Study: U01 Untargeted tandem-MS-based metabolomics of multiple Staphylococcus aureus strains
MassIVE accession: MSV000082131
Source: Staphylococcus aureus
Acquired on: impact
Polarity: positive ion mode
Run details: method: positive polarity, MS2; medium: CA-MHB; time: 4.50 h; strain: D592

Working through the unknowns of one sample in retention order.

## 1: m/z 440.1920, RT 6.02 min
167.0591	12	C11H7N2+
171.0453	6
185.0701	14	C11H9N2O+
194.0575	5
195.0459	5
213.0662	13	C12H9N2O2+
266.1286	9	C16H16N3O+ (loss of C6H10N2O4)
267.1269	6
278.0828	10
279.0768	14
280.1423	100	C17H18N3O+ (loss of C5H8N2O4)
281.1473	27
282.0975	5	C14H12N5O2+ (loss of C8H14O3)
308.1397	15	C18H18N3O2+ (loss of C4H8N2O3)
Interpretation: Ion C22H26N5O5+, likely [M+H]+ of C22H25N5O5; structure open. This scan alone may not settle the call. Confidence 0.74.
Possible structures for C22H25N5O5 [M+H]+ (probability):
  CC(C)CC(NC(=O)c1cc2c(cn1)[nH]c1ccccc12)C(=O)NC(CC(N)=O)C(=O)O (in silico): 13%
  something else: 87%

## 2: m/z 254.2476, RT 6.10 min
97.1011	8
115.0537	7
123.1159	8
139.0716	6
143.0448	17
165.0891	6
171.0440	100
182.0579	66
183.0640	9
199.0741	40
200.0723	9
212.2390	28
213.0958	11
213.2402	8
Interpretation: Best ion formula, uncertain: C16H32NO+. May be an in-source fragment. Some main peaks are unassigned, so the spectrum may be mixed.

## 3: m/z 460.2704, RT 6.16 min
91.0412	6
91.0553	8
107.0823	6
119.0844	100	C9H11+
120.0863	8
129.0533	10	C6H9O3+
133.0602	8
135.0805	67	C9H11O+
136.0791	8
147.0596	11
184.0840	5
226.1382	8
233.1297	5	C18H17+
415.2120	21	C24H31O6+ (loss of C2H7N)
Interpretation: Best ion formula, uncertain: C26H38NO6+. Confidence 0.81.

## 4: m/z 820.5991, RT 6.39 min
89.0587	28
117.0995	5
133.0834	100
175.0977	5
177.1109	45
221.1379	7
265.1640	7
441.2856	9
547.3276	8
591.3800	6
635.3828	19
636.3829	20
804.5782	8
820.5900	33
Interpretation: Best ion formula, uncertain: C40H86NO15+. This spectrum alone may not be enough to confirm it.

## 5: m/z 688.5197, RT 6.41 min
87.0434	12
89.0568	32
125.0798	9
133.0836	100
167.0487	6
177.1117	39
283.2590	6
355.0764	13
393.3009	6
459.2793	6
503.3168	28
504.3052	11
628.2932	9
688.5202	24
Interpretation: Best ion formula, uncertain: C34H74NO12+. This scan alone may not settle the call. Some main peaks are unassigned, so the spectrum may be mixed.

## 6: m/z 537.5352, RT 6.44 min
281.2947	21	C18H37N2+
282.2781	100	C18H36NO+
283.2812	27
299.3077	17
301.3239	2
537.5289	4	precursor
Interpretation: Tentatively N-[2-(hexadecanoylamino)ethyl]hexadecanamide, CCCCCCCCCCCCCCCC(=O)NCCNC(=O)CCCCCCCCCCCCCCC or a related isomer (C34H68N2O2, [M+H]+). Confidence 0.68.
Possible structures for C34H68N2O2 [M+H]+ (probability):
  N-[2-(hexadecanoylamino)ethyl]hexadecanamide, CCCCCCCCCCCCCCCC(=O)NCCNC(=O)CCCCCCCCCCCCCCC: 68%
  something else: 32%

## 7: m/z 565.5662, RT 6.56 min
281.2966	16
282.2800	100	C18H36NO+
283.2825	23
299.3071	19
300.3145	7
309.3302	14
310.3112	94	C20H40NO+
311.3106	25
327.3355	20	C20H43N2O+
328.3083	4
328.3429	7
329.3335	4
368.3602	5
565.5682	4	precursor
Interpretation: Likely N-[2-(hexadecanoylamino)ethyl]octadecanamide, CCCCCCCCCCCCCCCCCC(=O)NCCNC(=O)CCCCCCCCCCCCCCC or a close isomer (C36H72N2O2, [M+H]+). Confidence 0.72.
Possible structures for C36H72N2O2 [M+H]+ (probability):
  N-[2-(hexadecanoylamino)ethyl]octadecanamide, CCCCCCCCCCCCCCCCCC(=O)NCCNC(=O)CCCCCCCCCCCCCCC: 72%
  something else: 28%

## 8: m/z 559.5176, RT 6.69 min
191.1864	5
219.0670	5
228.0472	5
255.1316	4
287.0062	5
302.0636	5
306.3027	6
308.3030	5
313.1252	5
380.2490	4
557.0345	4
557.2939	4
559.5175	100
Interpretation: Composition C34H68N2NaO2+; not identified further. Another ion of the same compound would help confirm this.

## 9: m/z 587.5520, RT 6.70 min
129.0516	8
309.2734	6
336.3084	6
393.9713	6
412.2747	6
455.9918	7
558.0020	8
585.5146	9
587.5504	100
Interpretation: Composition C36H72N2NaO2+; not identified further. Another ion of the same compound would help confirm this.

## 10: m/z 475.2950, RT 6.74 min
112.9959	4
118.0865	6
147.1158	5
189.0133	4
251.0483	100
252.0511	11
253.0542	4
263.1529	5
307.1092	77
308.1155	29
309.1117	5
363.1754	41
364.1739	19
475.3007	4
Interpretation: Ion C28H44O4P+, likely [M+H]+ of C28H43O4P; structure open.

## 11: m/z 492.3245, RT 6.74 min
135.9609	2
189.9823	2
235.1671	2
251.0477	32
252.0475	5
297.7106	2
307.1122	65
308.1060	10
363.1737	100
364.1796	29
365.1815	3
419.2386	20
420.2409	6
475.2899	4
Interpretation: Composition C28H47NO4P+; not identified further. Another ion of the same compound would help confirm this.

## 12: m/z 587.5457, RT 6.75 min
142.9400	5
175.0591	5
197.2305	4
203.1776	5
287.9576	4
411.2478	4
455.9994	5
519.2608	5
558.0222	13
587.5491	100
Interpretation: Composition C36H72N2NaO2+; not identified further. Another ion of the same compound would help confirm this.

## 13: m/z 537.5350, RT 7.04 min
162.0488	6
172.0318	7
184.8917	7
231.8819	5
255.2520	8
281.3006	10
282.2786	100	C18H36NO+
283.2808	21
284.2791	6
299.3051	20	C18H39N2O+
300.3102	6
310.3058	4
326.7193	6
346.9995	6
Interpretation: Tentatively N-[2-(hexadecanoylamino)ethyl]hexadecanamide, CCCCCCCCCCCCCCCC(=O)NCCNC(=O)CCCCCCCCCCCCCCC or a related isomer (C34H68N2O2, [M+H]+). Class: Fatty Acyls. Confidence 0.64.
Possible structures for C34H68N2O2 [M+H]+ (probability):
  N-[2-(hexadecanoylamino)ethyl]hexadecanamide, CCCCCCCCCCCCCCCC(=O)NCCNC(=O)CCCCCCCCCCCCCCC: 64%
  something else: 36%
